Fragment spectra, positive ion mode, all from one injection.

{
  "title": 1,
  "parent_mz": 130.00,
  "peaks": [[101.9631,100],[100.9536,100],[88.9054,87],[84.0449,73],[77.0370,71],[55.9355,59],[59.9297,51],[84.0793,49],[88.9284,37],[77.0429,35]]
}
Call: Reads as inorganic or metal-containing ion. RT 6.9 min.

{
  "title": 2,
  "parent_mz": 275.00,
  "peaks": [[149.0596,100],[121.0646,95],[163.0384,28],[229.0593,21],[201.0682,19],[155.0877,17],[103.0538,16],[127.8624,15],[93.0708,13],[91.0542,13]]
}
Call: Not annotated. RT 6.9 min.

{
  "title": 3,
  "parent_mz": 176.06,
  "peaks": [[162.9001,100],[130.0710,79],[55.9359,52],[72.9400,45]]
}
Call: Reads as inorganic or metal-containing ion. This scan alone may not settle the call. RT 6.9 min.

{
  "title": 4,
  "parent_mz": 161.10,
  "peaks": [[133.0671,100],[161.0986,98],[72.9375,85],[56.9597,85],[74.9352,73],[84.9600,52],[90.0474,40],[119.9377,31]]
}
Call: Reads as inorganic or metal-containing ion. This scan alone may not settle the call. The spectrum may be mixed. RT 6.9 min.

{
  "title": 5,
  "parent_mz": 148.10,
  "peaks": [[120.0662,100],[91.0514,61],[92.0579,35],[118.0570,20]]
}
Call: Reads as inorganic or metal-containing ion. This scan alone may not settle the call. RT 6.9 min.

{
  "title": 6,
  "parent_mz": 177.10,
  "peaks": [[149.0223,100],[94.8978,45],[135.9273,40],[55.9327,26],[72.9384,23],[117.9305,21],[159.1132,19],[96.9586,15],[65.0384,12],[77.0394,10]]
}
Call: By mass alone: 65.0384 C5H5+. RT 6.9 min.

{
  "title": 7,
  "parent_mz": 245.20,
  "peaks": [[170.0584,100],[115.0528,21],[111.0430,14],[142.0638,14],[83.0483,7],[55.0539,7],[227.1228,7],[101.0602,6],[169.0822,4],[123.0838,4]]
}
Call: Reads as inorganic or metal-containing ion. This scan alone may not settle the call. RT 6.9 min.

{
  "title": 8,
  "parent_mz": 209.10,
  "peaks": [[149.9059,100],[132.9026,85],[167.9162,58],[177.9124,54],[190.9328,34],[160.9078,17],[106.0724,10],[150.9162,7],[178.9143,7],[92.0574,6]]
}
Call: Reads as inorganic or metal-containing ion. The spectrum may be mixed. RT 6.9 min.

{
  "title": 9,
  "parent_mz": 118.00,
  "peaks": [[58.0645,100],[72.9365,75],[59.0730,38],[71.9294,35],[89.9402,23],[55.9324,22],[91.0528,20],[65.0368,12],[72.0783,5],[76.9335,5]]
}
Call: Reads as inorganic or metal-containing ion. RT 6.9 min.

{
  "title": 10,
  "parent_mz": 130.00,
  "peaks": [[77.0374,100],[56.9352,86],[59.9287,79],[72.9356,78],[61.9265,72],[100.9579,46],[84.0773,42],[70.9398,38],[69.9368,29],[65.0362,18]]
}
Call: Reads as inorganic or metal-containing ion. This scan alone may not settle the call. RT 6.9 min.

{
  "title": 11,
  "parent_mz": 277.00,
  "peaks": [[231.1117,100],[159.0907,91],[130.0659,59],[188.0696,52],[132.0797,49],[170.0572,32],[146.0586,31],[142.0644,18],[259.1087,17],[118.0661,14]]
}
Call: Reads as inorganic or metal-containing ion. This scan alone may not settle the call. RT 6.9 min.

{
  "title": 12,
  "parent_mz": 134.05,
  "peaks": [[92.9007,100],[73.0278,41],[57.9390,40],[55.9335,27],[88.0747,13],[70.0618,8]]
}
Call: Reads as inorganic or metal-containing ion. This scan alone may not settle the call. RT 6.9 min.

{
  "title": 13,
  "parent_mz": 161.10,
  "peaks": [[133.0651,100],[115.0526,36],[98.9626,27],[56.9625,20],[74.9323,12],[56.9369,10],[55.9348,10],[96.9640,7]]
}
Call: Reads as inorganic or metal-containing ion. This scan alone may not settle the call. RT 6.9 min.

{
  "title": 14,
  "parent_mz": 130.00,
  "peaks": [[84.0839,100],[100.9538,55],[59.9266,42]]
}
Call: Reads as inorganic or metal-containing ion. This scan alone may not settle the call. RT 6.9 min.

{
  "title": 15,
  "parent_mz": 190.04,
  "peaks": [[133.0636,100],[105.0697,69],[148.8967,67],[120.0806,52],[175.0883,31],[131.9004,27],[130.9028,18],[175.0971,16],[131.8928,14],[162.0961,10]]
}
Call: Reads as inorganic or metal-containing ion. This scan alone may not settle the call. RT 6.9 min.

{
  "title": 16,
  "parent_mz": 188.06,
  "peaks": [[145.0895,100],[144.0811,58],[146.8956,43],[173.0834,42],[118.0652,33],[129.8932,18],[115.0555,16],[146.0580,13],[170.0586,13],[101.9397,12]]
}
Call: Reads as inorganic or metal-containing ion. This scan alone may not settle the call. RT 6.9 min.

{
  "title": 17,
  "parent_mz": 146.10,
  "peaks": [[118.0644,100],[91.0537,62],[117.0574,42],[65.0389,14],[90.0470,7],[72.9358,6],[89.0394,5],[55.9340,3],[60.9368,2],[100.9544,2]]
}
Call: Reads as inorganic or metal-containing ion. This scan alone may not settle the call. RT 6.9 min.

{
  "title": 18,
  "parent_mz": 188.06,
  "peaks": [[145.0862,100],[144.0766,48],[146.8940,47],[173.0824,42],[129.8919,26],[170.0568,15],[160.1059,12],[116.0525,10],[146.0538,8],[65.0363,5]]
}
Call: Reads as inorganic or metal-containing ion. This scan alone may not settle the call. RT 6.9 min.

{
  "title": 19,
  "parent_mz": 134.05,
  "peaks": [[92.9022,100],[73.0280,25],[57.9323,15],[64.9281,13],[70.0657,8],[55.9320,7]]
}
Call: Reads as inorganic or metal-containing ion. This scan alone may not settle the call. RT 6.9 min.

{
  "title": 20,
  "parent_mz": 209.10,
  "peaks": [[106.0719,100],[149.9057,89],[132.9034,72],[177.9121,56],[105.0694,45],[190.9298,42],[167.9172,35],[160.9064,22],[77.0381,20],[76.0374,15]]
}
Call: Reads as inorganic or metal-containing ion. This scan alone may not settle the call. RT 6.9 min.

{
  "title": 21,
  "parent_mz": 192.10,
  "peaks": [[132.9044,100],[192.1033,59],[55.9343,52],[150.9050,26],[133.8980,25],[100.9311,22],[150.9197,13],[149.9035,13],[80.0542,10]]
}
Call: Reads as inorganic or metal-containing ion. RT 6.9 min.

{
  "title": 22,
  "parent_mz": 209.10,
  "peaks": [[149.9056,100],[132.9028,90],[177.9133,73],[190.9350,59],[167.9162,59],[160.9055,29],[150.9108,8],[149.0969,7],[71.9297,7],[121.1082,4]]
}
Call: Reads as inorganic or metal-containing ion. The spectrum may be mixed. RT 6.9 min.

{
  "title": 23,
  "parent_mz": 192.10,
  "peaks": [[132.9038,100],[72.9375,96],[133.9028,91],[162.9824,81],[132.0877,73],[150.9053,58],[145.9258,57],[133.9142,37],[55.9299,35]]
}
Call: Reads as inorganic or metal-containing ion. The spectrum may be mixed. RT 6.9 min.

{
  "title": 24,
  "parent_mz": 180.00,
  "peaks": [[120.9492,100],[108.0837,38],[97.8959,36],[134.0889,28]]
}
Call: Reads as inorganic or metal-containing ion. This scan alone may not settle the call. RT 6.9 min.

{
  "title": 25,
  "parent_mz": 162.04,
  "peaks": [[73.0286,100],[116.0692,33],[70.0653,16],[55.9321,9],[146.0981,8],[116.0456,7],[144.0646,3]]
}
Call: By mass alone: 73.0286 C3H5O2+. RT 6.9 min.

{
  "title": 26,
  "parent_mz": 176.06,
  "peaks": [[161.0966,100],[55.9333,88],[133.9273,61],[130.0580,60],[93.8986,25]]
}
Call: Reads as inorganic or metal-containing ion. This scan alone may not settle the call. RT 6.9 min.

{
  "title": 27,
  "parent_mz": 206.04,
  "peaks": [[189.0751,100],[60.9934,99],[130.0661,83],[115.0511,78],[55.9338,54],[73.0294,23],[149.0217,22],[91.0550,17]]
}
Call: Reads as inorganic or metal-containing ion. This scan alone may not settle the call. RT 6.9 min.

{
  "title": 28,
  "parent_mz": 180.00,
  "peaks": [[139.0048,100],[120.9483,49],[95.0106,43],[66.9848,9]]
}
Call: Reads as inorganic or metal-containing ion. This scan alone may not settle the call. RT 6.9 min.

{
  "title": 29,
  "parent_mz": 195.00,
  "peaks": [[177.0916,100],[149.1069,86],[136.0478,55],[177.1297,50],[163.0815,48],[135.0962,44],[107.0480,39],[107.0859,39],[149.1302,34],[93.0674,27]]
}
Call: Not annotated. RT 6.9 min.

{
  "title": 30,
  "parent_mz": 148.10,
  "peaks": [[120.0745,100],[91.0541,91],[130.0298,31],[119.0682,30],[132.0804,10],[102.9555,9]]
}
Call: Reads as inorganic or metal-containing ion. This scan alone may not settle the call. RT 6.9 min.

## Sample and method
Source: Mus musculus
MS platform: ABI Sciex 5600 TripleTOF
Treatment: none (chow diet)
Material: serum
Genotype: wild type
Study: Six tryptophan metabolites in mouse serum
